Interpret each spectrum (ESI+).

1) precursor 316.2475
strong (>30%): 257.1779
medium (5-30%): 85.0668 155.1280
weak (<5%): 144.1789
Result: Composition C17H34NO4+; not identified further. Much of the strong signal is not assigned to this ion. Eluted at 3.4 min.

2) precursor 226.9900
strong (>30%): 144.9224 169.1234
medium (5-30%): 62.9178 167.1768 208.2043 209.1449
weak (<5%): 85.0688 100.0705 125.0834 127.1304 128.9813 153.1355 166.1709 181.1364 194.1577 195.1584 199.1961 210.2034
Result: Likely inorganic or metal-containing ion. This scan alone may not settle the call. (p = 0.78). Eluted at 2.7 min.

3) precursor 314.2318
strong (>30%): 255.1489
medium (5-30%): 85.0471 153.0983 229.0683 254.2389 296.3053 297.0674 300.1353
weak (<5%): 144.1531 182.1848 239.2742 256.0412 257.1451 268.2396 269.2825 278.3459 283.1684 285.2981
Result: Best ion formula, uncertain: C17H32NO4+. This scan alone may not settle the call. Eluted at 3.3 min.

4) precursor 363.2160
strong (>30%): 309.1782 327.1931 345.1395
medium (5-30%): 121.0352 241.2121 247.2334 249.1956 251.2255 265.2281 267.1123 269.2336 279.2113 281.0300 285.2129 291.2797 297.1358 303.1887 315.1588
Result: Best ion formula, uncertain: C21H31O5+. Much of the strong signal is not assigned to this ion. Eluted at 3.0 min.

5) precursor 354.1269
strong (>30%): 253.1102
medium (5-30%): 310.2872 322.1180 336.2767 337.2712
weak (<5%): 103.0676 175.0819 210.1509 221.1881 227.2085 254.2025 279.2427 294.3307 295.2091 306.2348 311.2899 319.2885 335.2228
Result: Tentative formulas, best first: C16H21FN3O3S+ (score 0.16, explains 28%). Eluted at 2.8 min.

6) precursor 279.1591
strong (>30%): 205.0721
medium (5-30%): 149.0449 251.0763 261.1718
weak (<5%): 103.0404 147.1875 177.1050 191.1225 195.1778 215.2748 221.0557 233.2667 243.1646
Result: Composition C16H23O4+; not identified further. This scan alone may not settle the call. Much of the strong signal is not assigned to this ion. Eluted at 2.6 min.

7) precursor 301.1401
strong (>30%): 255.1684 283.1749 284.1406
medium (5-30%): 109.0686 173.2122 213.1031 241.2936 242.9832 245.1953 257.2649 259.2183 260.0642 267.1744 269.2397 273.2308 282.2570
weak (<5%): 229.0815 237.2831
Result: Best ion formula, uncertain: C16H22NaO4+. Another ion of the same compound would help confirm this. Eluted at 3.2 min.

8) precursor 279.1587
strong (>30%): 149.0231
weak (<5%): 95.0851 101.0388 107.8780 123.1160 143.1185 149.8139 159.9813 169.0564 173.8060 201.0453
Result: Likely formula C16H22O4 ([M+H]+, ion C16H23O4+). (p = 0.96). Eluted at 3.5 min.
Candidates for C16H22O4 [M+H]+, with the chance of each: Dibutyl phthalate, CCCCOC(=O)c1ccccc1C(=O)OCCCC 0.30; Diisobutyl phthalate, CC(C)COC(=O)c1ccccc1C(=O)OCC(C)C 0.11; MEHP, CCCCC(CC)COC(=O)c1ccccc1C(=O)O 0.07; Octyl hydrogen phthalate, CCCCCCCCOC(=O)c1ccccc1C(=O)O 0.05; none of these 0.47
Peak assignments: 149.0231: C8H5O3+

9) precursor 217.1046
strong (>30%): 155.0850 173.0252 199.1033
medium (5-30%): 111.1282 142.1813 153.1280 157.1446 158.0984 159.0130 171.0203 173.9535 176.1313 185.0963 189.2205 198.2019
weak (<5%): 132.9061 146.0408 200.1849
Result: Fragments with one fitting formula: 155.0850 C12H11+. Eluted at 2.6 min.

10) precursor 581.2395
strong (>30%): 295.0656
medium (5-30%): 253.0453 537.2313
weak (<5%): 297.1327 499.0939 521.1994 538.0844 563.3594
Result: Best ion formula, uncertain: C33H33N4O6+. This scan alone may not settle the call. (p = 0.73). Eluted at 2.8 min.
Peak assignments: 253.0453: C10H9N2O6+; 295.0656: C11H11N4O6+

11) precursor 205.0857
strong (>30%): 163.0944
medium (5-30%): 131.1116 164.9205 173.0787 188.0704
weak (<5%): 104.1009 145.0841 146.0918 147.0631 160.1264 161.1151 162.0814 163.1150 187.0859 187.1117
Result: Best ion formula, uncertain: C12H13O3+. This scan alone may not settle the call. Eluted at 2.9 min.

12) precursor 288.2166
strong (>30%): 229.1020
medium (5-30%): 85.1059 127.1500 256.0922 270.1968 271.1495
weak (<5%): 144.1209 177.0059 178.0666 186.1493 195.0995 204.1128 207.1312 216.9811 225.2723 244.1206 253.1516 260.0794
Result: Best ion formula, uncertain: C15H30NO4+. This scan alone may not settle the call. Much of the strong signal is not assigned to this ion. Eluted at 3.0 min.

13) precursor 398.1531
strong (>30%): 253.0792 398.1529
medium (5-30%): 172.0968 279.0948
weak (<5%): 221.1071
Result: [M+H]+ of C21H23N3O3S, probably O=C(O)COCCN1CCN(C2=Nc3ccccc3Sc3ccccc32)CC1. (p = 0.74). Eluted at 2.8 min.
Candidates for C21H23N3O3S [M+H]+, with the chance of each: O=C(O)COCCN1CCN(C2=Nc3ccccc3Sc3ccccc32)CC1 0.74; none of these 0.26
Peak assignments: 172.0968: C8H14NO3+; 253.0792: C15H13N2S+; 279.0948: C17H15N2S+; 398.1529: C21H24N3O3S+ precursor

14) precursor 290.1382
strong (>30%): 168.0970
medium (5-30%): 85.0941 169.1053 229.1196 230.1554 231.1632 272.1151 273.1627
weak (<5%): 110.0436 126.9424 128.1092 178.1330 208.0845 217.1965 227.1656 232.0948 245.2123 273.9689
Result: Best ion formula, uncertain: C16H20NO4+. Much of the strong signal is not assigned to this ion. Eluted at 2.9 min.

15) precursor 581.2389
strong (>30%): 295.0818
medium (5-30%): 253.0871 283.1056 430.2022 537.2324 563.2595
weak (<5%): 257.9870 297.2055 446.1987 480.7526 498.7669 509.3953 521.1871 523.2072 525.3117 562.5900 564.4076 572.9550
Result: Best ion formula, uncertain: C33H33N4O6+. This scan alone may not settle the call. (p = 0.73). Eluted at 3.2 min.
Peak assignments: 253.0871: C19H11N+•; 283.1056: C13H17NO6+•; 295.0818: C15H11N4O3+; 430.2022: C27H28NO4+

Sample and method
Instrument: LTQ Velos ETD
Study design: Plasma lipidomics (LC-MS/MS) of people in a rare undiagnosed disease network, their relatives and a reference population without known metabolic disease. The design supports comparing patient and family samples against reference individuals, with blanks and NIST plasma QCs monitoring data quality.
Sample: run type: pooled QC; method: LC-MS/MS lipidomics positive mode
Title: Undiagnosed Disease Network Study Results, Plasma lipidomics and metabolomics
